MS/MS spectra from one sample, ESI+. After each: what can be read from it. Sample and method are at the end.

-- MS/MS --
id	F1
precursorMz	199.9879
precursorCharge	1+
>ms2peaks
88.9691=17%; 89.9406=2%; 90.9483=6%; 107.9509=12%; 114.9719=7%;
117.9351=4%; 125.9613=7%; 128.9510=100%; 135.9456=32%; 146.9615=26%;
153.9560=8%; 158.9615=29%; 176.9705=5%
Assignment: Reads as inorganic or metal-containing ion. Elutes at 1.8 min.

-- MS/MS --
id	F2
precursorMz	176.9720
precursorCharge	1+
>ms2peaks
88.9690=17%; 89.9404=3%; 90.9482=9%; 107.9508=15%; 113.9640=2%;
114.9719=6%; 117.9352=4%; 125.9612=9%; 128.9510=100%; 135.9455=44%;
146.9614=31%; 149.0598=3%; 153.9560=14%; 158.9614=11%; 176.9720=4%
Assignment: Reads as inorganic or metal-containing ion. Elutes at 1.6 min.

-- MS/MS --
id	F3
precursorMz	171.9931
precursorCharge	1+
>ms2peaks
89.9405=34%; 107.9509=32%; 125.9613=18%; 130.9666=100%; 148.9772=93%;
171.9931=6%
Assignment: Reads as inorganic or metal-containing ion. Elutes at 1.3 min.

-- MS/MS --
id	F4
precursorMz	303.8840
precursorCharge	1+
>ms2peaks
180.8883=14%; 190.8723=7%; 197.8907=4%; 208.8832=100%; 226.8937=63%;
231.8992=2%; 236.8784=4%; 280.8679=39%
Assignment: Reads as inorganic or metal-containing ion. Elutes at 1.5 min.

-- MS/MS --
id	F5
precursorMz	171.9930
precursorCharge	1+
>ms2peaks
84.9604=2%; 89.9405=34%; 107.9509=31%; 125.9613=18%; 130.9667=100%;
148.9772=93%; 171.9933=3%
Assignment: Reads as inorganic or metal-containing ion. Elutes at 2.1 min.

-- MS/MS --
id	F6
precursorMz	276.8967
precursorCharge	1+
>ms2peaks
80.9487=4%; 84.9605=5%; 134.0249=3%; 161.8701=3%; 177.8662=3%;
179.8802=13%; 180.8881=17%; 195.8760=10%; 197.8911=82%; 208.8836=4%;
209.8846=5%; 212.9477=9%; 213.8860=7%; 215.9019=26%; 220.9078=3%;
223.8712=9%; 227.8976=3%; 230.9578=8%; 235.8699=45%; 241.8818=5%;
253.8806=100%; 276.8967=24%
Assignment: Reads as inorganic or metal-containing ion. Elutes at 1.3 min.

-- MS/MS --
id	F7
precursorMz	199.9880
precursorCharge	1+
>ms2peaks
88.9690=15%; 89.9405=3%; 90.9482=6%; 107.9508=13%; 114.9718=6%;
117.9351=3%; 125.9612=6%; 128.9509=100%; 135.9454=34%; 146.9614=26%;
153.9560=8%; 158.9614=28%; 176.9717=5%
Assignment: Reads as inorganic or metal-containing ion. Elutes at 1.4 min.

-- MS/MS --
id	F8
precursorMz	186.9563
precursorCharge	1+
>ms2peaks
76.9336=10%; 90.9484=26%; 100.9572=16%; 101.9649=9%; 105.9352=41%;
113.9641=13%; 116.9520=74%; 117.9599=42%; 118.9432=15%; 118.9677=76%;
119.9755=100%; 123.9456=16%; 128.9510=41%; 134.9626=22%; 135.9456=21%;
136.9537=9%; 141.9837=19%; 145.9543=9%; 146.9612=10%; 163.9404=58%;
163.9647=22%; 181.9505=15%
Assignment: Reads as inorganic or metal-containing ion. Elutes at 1.2 min.

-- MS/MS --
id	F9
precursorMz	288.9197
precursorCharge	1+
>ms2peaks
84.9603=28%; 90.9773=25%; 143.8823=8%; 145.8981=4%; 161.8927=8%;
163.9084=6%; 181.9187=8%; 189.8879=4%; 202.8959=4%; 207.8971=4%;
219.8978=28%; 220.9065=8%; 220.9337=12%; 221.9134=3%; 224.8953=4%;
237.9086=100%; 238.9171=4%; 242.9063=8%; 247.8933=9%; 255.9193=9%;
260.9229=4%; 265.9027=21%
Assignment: Reads as inorganic or metal-containing ion. Elutes at 1.3 min.

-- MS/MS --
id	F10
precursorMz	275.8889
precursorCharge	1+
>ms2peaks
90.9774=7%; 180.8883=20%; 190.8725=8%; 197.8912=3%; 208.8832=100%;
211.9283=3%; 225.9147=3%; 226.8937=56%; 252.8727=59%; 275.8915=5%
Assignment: Reads as inorganic or metal-containing ion. Elutes at 1.4 min.

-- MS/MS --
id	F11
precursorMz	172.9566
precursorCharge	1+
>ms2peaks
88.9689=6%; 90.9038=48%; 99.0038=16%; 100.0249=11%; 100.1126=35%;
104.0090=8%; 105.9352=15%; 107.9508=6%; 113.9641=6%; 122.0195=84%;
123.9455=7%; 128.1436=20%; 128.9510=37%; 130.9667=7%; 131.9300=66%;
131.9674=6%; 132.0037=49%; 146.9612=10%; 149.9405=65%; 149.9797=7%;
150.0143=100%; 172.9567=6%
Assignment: Reads as inorganic or metal-containing ion. Elutes at 1.1 min.

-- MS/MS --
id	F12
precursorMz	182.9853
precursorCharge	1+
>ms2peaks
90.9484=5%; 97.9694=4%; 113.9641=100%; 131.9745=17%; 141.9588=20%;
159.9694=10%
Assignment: Reads as inorganic or metal-containing ion. Elutes at 2.0 min.

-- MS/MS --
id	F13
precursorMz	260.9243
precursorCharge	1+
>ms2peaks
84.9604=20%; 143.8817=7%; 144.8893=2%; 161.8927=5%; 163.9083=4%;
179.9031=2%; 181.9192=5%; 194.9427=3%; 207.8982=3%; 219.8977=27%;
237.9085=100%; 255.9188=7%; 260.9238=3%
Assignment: Reads as inorganic or metal-containing ion. Elutes at 1.5 min.

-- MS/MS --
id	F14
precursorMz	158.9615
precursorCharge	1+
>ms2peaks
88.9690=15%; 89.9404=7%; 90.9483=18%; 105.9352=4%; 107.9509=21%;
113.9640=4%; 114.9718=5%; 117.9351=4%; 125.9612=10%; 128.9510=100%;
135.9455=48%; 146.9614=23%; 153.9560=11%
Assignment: Reads as inorganic or metal-containing ion. Elutes at 1.7 min.

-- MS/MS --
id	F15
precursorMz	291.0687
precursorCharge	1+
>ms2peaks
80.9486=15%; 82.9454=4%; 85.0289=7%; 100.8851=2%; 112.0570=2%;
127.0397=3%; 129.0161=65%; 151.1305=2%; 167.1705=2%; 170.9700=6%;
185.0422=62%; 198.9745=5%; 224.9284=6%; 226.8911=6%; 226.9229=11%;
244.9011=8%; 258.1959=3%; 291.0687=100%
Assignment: Neutral losses: C6H10O5 to 129.0161. Formula: undetermined. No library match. Elutes at 1.2 min.

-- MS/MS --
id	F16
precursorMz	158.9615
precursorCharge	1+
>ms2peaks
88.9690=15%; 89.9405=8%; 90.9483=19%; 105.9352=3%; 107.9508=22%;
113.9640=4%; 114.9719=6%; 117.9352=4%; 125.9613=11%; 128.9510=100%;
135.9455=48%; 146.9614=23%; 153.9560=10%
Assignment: Reads as inorganic or metal-containing ion. Elutes at 2.3 min.

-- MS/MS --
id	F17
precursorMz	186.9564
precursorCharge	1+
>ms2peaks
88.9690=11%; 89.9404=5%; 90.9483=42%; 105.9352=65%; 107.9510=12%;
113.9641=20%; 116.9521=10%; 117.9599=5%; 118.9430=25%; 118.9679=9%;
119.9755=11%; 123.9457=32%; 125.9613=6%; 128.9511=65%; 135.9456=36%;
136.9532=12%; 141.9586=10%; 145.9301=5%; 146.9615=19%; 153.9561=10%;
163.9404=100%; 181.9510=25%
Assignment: Reads as inorganic or metal-containing ion. Elutes at 1.7 min.

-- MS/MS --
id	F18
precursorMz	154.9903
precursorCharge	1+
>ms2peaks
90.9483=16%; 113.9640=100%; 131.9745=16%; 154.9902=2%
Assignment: Reads as iron adduct ion (FeC4H7N2O+). Elutes at 1.3 min.

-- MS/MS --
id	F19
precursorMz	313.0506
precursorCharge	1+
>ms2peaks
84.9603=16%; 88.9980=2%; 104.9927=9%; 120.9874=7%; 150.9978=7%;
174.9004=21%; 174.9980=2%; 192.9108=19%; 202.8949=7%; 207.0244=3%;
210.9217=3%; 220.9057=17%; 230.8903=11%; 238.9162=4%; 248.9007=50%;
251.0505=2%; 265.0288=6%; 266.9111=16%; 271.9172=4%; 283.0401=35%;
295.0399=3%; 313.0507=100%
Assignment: Reads as inorganic or metal-containing ion. Elutes at 1.2 min.

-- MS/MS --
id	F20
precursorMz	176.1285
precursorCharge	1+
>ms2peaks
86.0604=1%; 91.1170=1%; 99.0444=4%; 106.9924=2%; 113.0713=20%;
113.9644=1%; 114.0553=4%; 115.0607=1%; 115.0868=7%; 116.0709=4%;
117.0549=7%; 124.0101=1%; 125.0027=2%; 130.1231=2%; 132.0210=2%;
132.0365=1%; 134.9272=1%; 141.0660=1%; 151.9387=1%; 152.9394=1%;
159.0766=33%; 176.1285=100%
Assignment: Neutral losses: C3H9N to 117.0549. Formula: undetermined. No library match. Elutes at 1.1 min.

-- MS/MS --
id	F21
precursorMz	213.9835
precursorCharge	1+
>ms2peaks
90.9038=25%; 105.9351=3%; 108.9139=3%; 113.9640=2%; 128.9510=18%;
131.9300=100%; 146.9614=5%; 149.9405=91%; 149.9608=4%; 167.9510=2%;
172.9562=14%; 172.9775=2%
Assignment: Reads as inorganic or metal-containing ion. Elutes at 1.2 min.

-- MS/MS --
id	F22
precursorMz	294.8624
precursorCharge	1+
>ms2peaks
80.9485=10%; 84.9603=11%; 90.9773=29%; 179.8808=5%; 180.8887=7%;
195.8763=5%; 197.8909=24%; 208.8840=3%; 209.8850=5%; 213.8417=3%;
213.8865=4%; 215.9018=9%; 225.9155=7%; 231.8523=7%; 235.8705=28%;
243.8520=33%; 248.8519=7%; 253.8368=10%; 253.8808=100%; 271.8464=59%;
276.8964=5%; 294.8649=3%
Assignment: Reads as inorganic or metal-containing ion. Elutes at 1.3 min.

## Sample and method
Organism: Stachytarpheta cayennensis
Acquired on: Q Exactive
Preparation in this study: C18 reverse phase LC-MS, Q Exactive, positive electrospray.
Latitude and longitude as deposited: 21.64 N, 158.07 W
Extract: methanol-water (4:1)
Method: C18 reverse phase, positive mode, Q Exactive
Material: plant
Study: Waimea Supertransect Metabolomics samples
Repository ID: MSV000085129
